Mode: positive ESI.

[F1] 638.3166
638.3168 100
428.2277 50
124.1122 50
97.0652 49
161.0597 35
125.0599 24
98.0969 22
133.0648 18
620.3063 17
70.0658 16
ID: Tentative composition C32H48NO12+. Collision energy 27.5.
Assigned peaks: 70.0658 C4H8N+; 97.0652 C6H9O+; 98.0969 C6H12N+; 124.1122 C8H14N+; 125.0599 C7H9O2+; 133.0648 C9H9O+; 161.0597 C10H9O2+; 428.2277 C21H34NO8+; 620.3063 C32H46NO11+ (loss of H2O); 638.3168 precursor

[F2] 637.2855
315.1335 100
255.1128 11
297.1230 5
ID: Tentative composition C33H41N4O9+. Collision energy 27.5.
Assigned peaks: 255.1128 C15H15N2O2+; 297.1230 C17H17N2O3+; 315.1335 C17H19N2O4+

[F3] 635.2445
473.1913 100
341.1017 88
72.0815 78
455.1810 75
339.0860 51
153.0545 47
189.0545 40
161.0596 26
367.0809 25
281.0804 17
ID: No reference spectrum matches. Formula: undetermined. Losses from the precursor: C6H10O5 to 473.1913, C6H12O6 to 455.1810. Low-mass fragments fit 153.0545 C8H9O3+. Collision energy 27.5.

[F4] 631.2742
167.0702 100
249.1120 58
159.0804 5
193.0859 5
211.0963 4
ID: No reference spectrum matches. Tentative formulas, best first: C33H43O12+, score 0.83. The first would be C33H42O12 as [M+H]+. Under C33H43O12+: peaks explained: 249.1120 C14H17O4+, 211.0963 C11H15O4+, 193.0859 C11H13O3+, 167.0702 C9H11O3+, 159.0804 C11H11O+. Collision energy 27.5.

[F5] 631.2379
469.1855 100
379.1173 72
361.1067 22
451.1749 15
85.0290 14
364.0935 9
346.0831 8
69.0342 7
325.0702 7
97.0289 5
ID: Likely formula C32H38O13 ([M+H]+, ion C32H39O13+). Collision energy 27.5.
Assigned peaks: 69.0342 C4H5O+; 85.0290 C4H5O2+; 97.0289 C5H5O2+; 325.0702 C18H13O6+; 361.1067 C22H17O5+; 379.1173 C22H19O6+; 451.1749 C26H27O7+; 469.1855 C26H29O8+

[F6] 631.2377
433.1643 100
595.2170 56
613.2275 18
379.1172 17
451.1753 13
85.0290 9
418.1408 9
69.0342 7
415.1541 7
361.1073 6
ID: Likely formula C32H38O13 ([M+H]+, ion C32H39O13+). Collision energy 27.5.
Assigned peaks: 69.0342 C4H5O+; 85.0290 C4H5O2+; 361.1073 C22H17O5+; 379.1172 C22H19O6+; 433.1643 C26H25O6+; 451.1753 C26H27O7+; 595.2170 C32H35O11+ (loss of 2 H2O); 613.2275 C32H37O12+ (loss of H2O)

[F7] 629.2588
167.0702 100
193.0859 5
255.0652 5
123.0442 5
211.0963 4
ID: Likely formula C33H40O12 ([M+H]+, ion C33H41O12+). Class: Furanoid lignans. Collision energy 27.5.
Assigned peaks: 123.0442 C7H7O2+; 167.0702 C9H11O3+; 193.0859 C11H13O3+; 211.0963 C11H15O4+; 255.0652 C15H11O4+
Structure candidates for C33H40O12 [M+H]+, most likely first: COc1cc(CC(CO)Oc2c(OC)cc(C3OCC4C(c5cc(OC)c(O)c(OC)c5)OCC34)cc2OC)cc(OC)c1O (in silico) 0.13; not listed 0.87

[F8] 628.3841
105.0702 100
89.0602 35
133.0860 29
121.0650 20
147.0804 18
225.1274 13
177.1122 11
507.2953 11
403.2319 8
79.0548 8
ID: Tentative composition C36H54NO8+. Collision energy 27.5.
Assigned peaks: 79.0548 C6H7+; 105.0702 C8H9+; 121.0650 C8H9O+; 147.0804 C10H11O+; 225.1274 C16H17O+; 403.2319 C20H35O8+; 507.2953 C28H43O8+

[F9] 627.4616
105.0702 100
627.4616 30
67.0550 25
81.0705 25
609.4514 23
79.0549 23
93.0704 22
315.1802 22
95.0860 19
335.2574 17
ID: Tentative composition C39H63O6+. Collision energy 27.5.
Assigned peaks: 67.0550 C5H7+; 79.0549 C6H7+; 81.0705 C6H9+; 93.0704 C7H9+; 95.0860 C7H11+; 105.0702 C8H9+; 315.1802 C16H27O6+; 335.2574 C21H35O3+; 609.4514 C39H61O5+ (loss of H2O); 627.4616 precursor

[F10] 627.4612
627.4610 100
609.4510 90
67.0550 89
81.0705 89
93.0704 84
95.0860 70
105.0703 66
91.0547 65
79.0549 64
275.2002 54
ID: Tentative composition C39H63O6+. Collision energy 27.5.
Assigned peaks: 67.0550 C5H7+; 79.0549 C6H7+; 81.0705 C6H9+; 91.0547 C7H7+; 93.0704 C7H9+; 95.0860 C7H11+; 105.0703 C8H9+; 275.2002 C18H27O2+; 609.4510 C39H61O5+ (loss of H2O); 627.4610 precursor

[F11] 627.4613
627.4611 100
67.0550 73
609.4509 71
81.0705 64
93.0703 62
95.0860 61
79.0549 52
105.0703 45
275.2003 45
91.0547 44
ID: Tentative composition C39H63O6+. Collision energy 27.5.
Assigned peaks: 67.0550 C5H7+; 79.0549 C6H7+; 81.0705 C6H9+; 91.0547 C7H7+; 93.0703 C7H9+; 95.0860 C7H11+; 105.0703 C8H9+; 275.2003 C18H27O2+; 609.4509 C39H61O5+ (loss of H2O); 627.4611 precursor

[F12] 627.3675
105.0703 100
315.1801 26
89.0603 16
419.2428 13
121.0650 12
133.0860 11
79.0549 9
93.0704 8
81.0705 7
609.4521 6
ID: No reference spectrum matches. Formula: undetermined. Low-mass fragments fit 133.0860 C6H13O3+, 121.0650 C8H9O+, 105.0703 C8H9+, 93.0704 C7H9+, 89.0603 C4H9O2+, 81.0705 C6H9+, 79.0549 C6H7+. Collision energy 27.5.

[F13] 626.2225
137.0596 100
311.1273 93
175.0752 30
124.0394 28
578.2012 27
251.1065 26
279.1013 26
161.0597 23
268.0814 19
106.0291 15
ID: Likely formula C32H35NO12 ([M+H]+, ion C32H36NO12+). Collision energy 27.5.
Assigned peaks: 106.0291 C6H4NO+; 124.0394 C6H6NO2+; 137.0596 C8H9O2+; 161.0597 C10H9O2+; 175.0752 C11H11O2+; 251.1065 C17H15O2+; 268.0814 C12H14NO6+; 279.1013 C18H15O3+; 311.1273 C19H19O4+; 578.2012 C31H32NO10+ (loss of CH4O2)

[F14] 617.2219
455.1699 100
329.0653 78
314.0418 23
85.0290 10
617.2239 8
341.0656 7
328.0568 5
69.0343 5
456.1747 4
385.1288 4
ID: Tentative composition C31H37O13+. Collision energy 27.5.
Assigned peaks: 69.0343 C4H5O+; 85.0290 C4H5O2+; 314.0418 C16H10O7+•; 329.0653 C17H13O7+; 341.0656 C18H13O7+; 385.1288 C21H21O7+; 455.1699 C25H27O8+; 617.2239 precursor

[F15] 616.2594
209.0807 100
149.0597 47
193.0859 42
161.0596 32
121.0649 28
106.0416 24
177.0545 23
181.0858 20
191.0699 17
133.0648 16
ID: Tentatively COc1cc(C=CCO)cc(OC)c1OC(CO)C(O)c1cc(OC)c(OC2OC(CO)C(O)C(O)C2O)c(OC)c1 or a related isomer (C28H38O14, [M+NH4]+). Class: Lignan glycosides. Collision energy 27.5.
Assigned peaks: 106.0416 C7H6O+•; 121.0649 C8H9O+; 133.0648 C9H9O+; 149.0597 C9H9O2+; 161.0596 C10H9O2+; 177.0545 C10H9O3+; 181.0858 C10H13O3+; 191.0699 C11H11O3+; 193.0859 C11H13O3+; 209.0807 C11H13O4+
Structure candidates for C28H38O14 [M+NH4]+, most likely first: COc1cc(C=CCO)cc(OC)c1OC(CO)C(O)c1cc(OC)c(OC2OC(CO)C(O)C(O)C2O)c(OC)c1 0.11; COc1cc(C(O)C(COC2OC(CO)C(O)C(O)C2O)Oc2c(OC)cc(C=CCO)cc2OC)cc(OC)c1O 0.09; COc1cc(C(O)C(CO)Oc2c(OC)cc(C=CCOC3OC(CO)C(O)C(O)C3O)cc2OC)cc(OC)c1O 0.04; COc1cc(C(O)C(COC2C(O)OC(CO)C(O)C2O)Oc2c(OC)cc(C=CCO)cc2OC)cc(OC)c1O 0.03; not listed 0.73

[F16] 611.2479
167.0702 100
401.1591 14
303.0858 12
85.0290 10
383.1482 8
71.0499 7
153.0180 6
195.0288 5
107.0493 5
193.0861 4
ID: Tentative composition C33H39O11+. Collision energy 27.5.
Assigned peaks: 71.0499 C4H7O+; 85.0290 C4H5O2+; 107.0493 C7H7O+; 153.0180 C7H5O4+; 167.0702 C9H11O3+; 193.0861 C11H13O3+; 195.0288 C9H7O5+; 303.0858 C16H15O6+; 383.1482 C22H23O6+; 401.1591 C22H25O7+

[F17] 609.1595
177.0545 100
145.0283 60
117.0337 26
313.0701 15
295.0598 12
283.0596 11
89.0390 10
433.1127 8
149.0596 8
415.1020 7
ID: Tentatively COc1cc(C=CC(=O)OC2C(c3c(O)cc(O)c4c(=O)cc(-c5ccc(O)cc5)oc34)OC(CO)C(O)C2O)ccc1O or a related isomer (C31H28O13, [M+H]+). Class: Flavonoids. Collision energy 27.5.
Assigned peaks: 89.0390 C7H5+; 117.0337 C8H5O+; 145.0283 C9H5O2+; 149.0596 C9H9O2+; 177.0545 C10H9O3+; 283.0596 C16H11O5+; 295.0598 C17H11O5+; 313.0701 C17H13O6+; 415.1020 C21H19O9+; 433.1127 C21H21O10+

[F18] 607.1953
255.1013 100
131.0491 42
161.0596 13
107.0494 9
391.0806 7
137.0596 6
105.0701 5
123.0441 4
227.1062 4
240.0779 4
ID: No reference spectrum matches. Tentative formulas, best first: C36H31O9+, score 0.52. The first would be C36H30O9 as [M+H]+. Under C36H31O9+: assigned ions: 391.0806 C22H15O7+, 255.1013 C16H15O3+, 227.1062 C15H15O2+, 161.0596 C10H9O2+, 137.0596 C8H9O2+, 131.0491 C9H7O+, 123.0441 C7H7O2+, 107.0494 C7H7O+, 105.0701 C8H9+. Collision energy 27.5.

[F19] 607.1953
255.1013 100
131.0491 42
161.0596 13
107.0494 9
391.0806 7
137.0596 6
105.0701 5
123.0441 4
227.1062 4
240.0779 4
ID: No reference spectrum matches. Tentative formulas, best first: C36H31O9+, score 0.52. The first would be C36H30O9 as [M+H]+. Under C36H31O9+: assigned ions: 391.0806 C22H15O7+, 255.1013 C16H15O3+, 227.1062 C15H15O2+, 161.0596 C10H9O2+, 137.0596 C8H9O2+, 131.0491 C9H7O+, 123.0441 C7H7O2+, 107.0494 C7H7O+, 105.0701 C8H9+. Collision energy 27.5.

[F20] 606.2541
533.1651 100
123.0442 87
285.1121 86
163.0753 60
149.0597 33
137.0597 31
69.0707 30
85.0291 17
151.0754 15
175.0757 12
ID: Likely formula C30H36O12 ([M+NH4]+, ion C30H40NO12+). Collision energy 27.5.
Assigned peaks: 69.0707 C5H9+; 85.0291 C4H5O2+; 123.0442 C7H7O2+; 137.0597 C8H9O2+; 149.0597 C9H9O2+; 151.0754 C9H11O2+; 163.0753 C10H11O2+; 175.0757 C11H11O2+; 285.1121 C17H17O4+; 533.1651 C26H29O12+ (loss of C4H11N)

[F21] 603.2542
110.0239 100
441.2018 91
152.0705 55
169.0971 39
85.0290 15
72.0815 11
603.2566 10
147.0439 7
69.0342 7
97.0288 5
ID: Likely formula C30H38N2O11 ([M+H]+, ion C30H39N2O11+). Collision energy 27.5.
Assigned peaks: 69.0342 C4H5O+; 72.0815 C4H10N+; 85.0290 C4H5O2+; 97.0288 C5H5O2+; 110.0239 C5H4NO2+; 147.0439 C9H7O2+; 152.0705 C8H10NO2+; 169.0971 C8H13N2O2+; 441.2018 C24H29N2O6+; 603.2566 precursor

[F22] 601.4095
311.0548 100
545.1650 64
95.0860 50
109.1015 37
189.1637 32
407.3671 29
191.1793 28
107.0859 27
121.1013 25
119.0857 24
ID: Ion formula C36H57O7+; adduct and structure open. Collision energy 27.5.
Assigned peaks: 95.0860 C7H11+; 107.0859 C8H11+; 109.1015 C8H13+; 119.0857 C9H11+; 121.1013 C9H13+; 189.1637 C14H21+; 191.1793 C14H23+; 407.3671 C30H47+

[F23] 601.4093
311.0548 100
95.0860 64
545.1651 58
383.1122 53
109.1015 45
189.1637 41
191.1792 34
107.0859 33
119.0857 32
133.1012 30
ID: Ion formula C36H57O7+; adduct and structure open. Collision energy 27.5.
Assigned peaks: 95.0860 C7H11+; 107.0859 C8H11+; 109.1015 C8H13+; 119.0857 C9H11+; 133.1012 C10H13+; 189.1637 C14H21+; 191.1792 C14H23+

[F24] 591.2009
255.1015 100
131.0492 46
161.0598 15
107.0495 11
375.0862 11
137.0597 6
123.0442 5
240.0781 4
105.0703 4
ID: Tentative composition C36H31O8+. Collision energy 27.5.
Assigned peaks: 105.0703 C8H9+; 107.0495 C7H7O+; 123.0442 C7H7O2+; 131.0492 C9H7O+; 137.0597 C8H9O2+; 161.0598 C10H9O2+; 255.1015 C16H15O3+; 375.0862 C22H15O6+

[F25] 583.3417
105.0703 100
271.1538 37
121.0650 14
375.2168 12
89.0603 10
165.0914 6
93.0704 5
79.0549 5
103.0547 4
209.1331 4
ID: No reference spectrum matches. Tentative formulas, best first: C38H47O5+, score 0.65. Under C38H47O5+: peaks explained: 375.2168 C22H31O5+, 271.1538 C14H23O5+, 209.1331 C16H17+, 165.0914 C10H13O2+, 121.0650 C8H9O+, 105.0703 C8H9+, 103.0547 C8H7+, 93.0704 C7H9+, 79.0549 C6H7+. Collision energy 27.5.

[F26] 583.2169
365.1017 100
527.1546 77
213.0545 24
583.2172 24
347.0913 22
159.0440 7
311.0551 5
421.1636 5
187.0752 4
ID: Tentative composition C31H35O11+. Collision energy 27.5.
Assigned peaks: 159.0440 C10H7O2+; 187.0752 C12H11O2+; 213.0545 C13H9O3+; 311.0551 C17H11O6+; 347.0913 C21H15O5+; 365.1017 C21H17O6+; 421.1636 C25H25O6+; 527.1546 C27H27O11+ (loss of C4H8); 583.2172 precursor

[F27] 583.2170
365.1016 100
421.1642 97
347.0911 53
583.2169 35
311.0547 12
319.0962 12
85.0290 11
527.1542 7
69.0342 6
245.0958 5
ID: Likely formula C31H34O11 ([M+H]+, ion C31H35O11+). Collision energy 27.5.
Assigned peaks: 69.0342 C4H5O+; 85.0290 C4H5O2+; 245.0958 C18H13O+; 311.0547 C17H11O6+; 319.0962 C20H15O4+; 347.0911 C21H15O5+; 365.1016 C21H17O6+; 421.1642 C25H25O6+; 527.1542 C27H27O11+ (loss of C4H8); 583.2169 precursor
Structure candidates for C31H34O11 [M+H]+, most likely first: CC(C)=CCc1c(-c2ccc(OC3OC(CO)C(O)C(O)C3O)cc2O)oc2c3c(cc(O)c2c1=O)OC(C)(C)C=C3 0.15; CC(C)=CCc1c2c(c(O)c3c(=O)c(-c4ccc(OC5OC(CO)C(O)C(O)C5O)cc4O)coc13)C=CC(C)(C)O2 0.05; not listed 0.80

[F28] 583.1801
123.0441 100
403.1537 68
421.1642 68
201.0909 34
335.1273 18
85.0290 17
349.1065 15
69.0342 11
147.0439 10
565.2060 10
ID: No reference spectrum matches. Tentative formulas, best first: C30H31O12+, score 0.62. The first would be C30H30O12 as [M+H]+. Under C30H31O12+: fragments: 421.1642 C25H25O6+, 403.1537 C25H23O5+, 349.1065 C21H17O5+, 335.1273 C21H19O4+, 201.0909 C13H13O2+, 147.0439 C9H7O2+, 123.0441 C7H7O2+, 85.0290 C4H5O2+, 69.0342 C4H5O+. Collision energy 27.5.

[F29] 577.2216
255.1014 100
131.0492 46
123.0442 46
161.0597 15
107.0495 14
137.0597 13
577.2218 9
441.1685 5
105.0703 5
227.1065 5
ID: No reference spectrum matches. Tentative formulas, best first: C36H33O7+, score 0.53. The first would be C36H32O7 as [M+H]+. Under C36H33O7+: main product ions: 441.1685 C28H25O5+, 255.1014 C16H15O3+, 227.1065 C15H15O2+, 161.0597 C10H9O2+, 137.0597 C8H9O2+, 131.0492 C9H7O+, 123.0442 C7H7O2+, 107.0495 C7H7O+, 105.0703 C8H9+. Collision energy 27.5.

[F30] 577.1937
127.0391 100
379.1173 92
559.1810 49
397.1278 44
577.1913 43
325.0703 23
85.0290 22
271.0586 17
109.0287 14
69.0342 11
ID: Likely formula C28H32O13 ([M+H]+, ion C28H33O13+). Collision energy 27.5.
Assigned peaks: 69.0342 C4H5O+; 85.0290 C4H5O2+; 109.0287 C6H5O2+; 127.0391 C6H7O3+; 325.0703 C18H13O6+; 379.1173 C22H19O6+; 397.1278 C22H21O7+; 559.1810 C28H31O12+ (loss of H2O); 577.1913 precursor

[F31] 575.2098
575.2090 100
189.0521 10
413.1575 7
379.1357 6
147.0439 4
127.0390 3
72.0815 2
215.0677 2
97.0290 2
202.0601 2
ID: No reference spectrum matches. Formula: undetermined. Losses from the precursor: C6H10O5 to 413.1575. Low-mass fragments fit 127.0390 C6H7O3+, 97.0290 C5H5O2+. Collision energy 27.5.

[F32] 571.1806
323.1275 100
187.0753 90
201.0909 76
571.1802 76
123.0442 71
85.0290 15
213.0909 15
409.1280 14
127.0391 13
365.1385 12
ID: Likely formula C29H30O12 ([M+H]+, ion C29H31O12+). Collision energy 27.5.
Assigned peaks: 85.0290 C4H5O2+; 123.0442 C7H7O2+; 127.0391 C6H7O3+; 187.0753 C12H11O2+; 201.0909 C13H13O2+; 213.0909 C14H13O2+; 323.1275 C20H19O4+; 365.1385 C22H21O5+; 409.1280 C23H21O7+; 571.1802 precursor

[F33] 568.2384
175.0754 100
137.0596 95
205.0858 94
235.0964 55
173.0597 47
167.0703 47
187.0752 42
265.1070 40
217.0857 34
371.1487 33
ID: Tentatively Isoeucommin A, COc1cc(C2OCC3C(c4cc(OC)c(O)c(OC)c4)OCC23)ccc1OC1OC(CO)C(O)C(O)C1O or a related isomer (C27H34O12, [M+NH4]+). Class: Lignan glycosides. Collision energy 27.5.
Assigned peaks: 137.0596 C8H9O2+; 167.0703 C9H11O3+; 173.0597 C11H9O2+; 175.0754 C11H11O2+; 187.0752 C12H11O2+; 205.0858 C12H13O3+; 217.0857 C13H13O3+; 235.0964 C13H15O4+; 265.1070 C14H17O5+; 371.1487 C21H23O6+
Structure candidates for C27H34O12 [M+NH4]+, most likely first: Isoeucommin A, COc1cc(C2OCC3C(c4cc(OC)c(O)c(OC)c4)OCC23)ccc1OC1OC(CO)C(O)C(O)C1O 0.26; Eucommin A, COc1cc(C2OCC3C(c4cc(OC)c(OC5OC(CO)C(O)C(O)C5O)c(OC)c4)OCC23)ccc1O 0.11; not listed 0.63

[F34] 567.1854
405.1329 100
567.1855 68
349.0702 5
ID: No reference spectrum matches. Tentative formulas, best first: C30H31O11+, score 0.84. The first would be C30H30O11 as [M+H]+. Under C30H31O11+: main product ions: 405.1329 C24H21O6+, 349.0702 C20H13O6+. Losses from the precursor: C6H10O5 to 405.1329. Collision energy 27.5.

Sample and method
Study organism: Ormosia hosiei
Instrument: Q Exactive
Data set: Reference metabolome of Ormosia hosiei, several tissues, redundant spectra removed
